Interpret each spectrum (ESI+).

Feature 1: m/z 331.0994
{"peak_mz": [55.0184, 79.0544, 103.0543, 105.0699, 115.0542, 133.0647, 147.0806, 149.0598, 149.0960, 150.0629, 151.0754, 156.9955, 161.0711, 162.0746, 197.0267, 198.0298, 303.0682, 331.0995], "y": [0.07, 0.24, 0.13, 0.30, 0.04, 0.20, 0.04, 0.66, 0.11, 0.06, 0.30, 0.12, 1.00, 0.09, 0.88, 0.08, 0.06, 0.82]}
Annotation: [M+H]+ of C18H18O4S, probably 4,4'-Sulfonylbis[2-(prop-2-en-1-yl)phenol], C=CCc1cc(S(=O)(=O)c2ccc(O)c(CC=C)c2)ccc1O. Likely class: Benzene and substituted derivatives. Retention time: 264 s.
Structure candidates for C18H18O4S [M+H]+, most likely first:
- 4,4'-Sulfonylbis[2-(prop-2-en-1-yl)phenol], C=CCc1cc(S(=O)(=O)c2ccc(O)c(CC=C)c2)ccc1O, p=0.78
- 1-prop-2-enoxy-4-(4-prop-2-enoxyphenyl)sulfonylbenzene, C=CCOc1ccc(S(=O)(=O)c2ccc(OCC=C)cc2)cc1, p=0.12
- none of these, p=0.10
Peak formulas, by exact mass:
- m/z 55.0184 C3H3O+
- m/z 79.0544 C6H7+
- m/z 103.0543 C8H7+
- m/z 105.0699 C8H9+
- m/z 115.0542 C9H7+
- m/z 133.0647 C9H9O+ (*c1ccc(O)c(CC=C)c1)
- m/z 149.0598 C9H9O2+
- m/z 149.0960 C10H13O+
- m/z 151.0754 C9H11O2+
- m/z 156.9955 C6H5O3S+
- m/z 197.0267 C9H9O3S+ (*S(=O)(=O)c1ccc(O)c(CC=C)c1)
- m/z 303.0682 C16H15O4S+ loss of C2H4
- m/z 331.0995 C18H19O4S+ precursor

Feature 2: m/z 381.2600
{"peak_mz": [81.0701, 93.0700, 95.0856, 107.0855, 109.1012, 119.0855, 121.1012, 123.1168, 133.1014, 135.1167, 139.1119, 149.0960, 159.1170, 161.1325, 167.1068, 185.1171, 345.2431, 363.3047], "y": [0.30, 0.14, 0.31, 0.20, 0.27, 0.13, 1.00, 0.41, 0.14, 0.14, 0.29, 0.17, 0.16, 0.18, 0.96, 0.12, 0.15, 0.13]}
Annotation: By mass alone: 161.1325 C12H17+, 159.1170 C12H15+, 135.1167 C10H15+, 133.1014 C10H13+, 123.1168 C9H15+, 119.0855 C9H11+, 109.1012 C8H13+, 107.0855 C8H11+, 95.0856 C7H11+, 93.0700 C7H9+, 81.0701 C6H9+. Formula: undetermined. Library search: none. Retention time: 263 s.

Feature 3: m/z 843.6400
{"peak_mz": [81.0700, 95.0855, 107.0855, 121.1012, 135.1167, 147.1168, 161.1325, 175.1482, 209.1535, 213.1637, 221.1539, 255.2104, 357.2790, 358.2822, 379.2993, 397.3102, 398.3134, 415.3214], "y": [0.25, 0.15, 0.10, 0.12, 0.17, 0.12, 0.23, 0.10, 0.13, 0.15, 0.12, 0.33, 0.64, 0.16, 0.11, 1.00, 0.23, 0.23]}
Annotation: By mass alone: 161.1325 C12H17+, 147.1168 C11H15+, 135.1167 C10H15+, 107.0855 C8H11+, 95.0855 C7H11+, 81.0700 C6H9+. Formula: undetermined. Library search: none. Retention time: 268 s.

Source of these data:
Sample origin: Rattus norvegicus
Acquired on: Q Exactive
Sample metadata: material: feces
Project: ONR RatStudy
Repository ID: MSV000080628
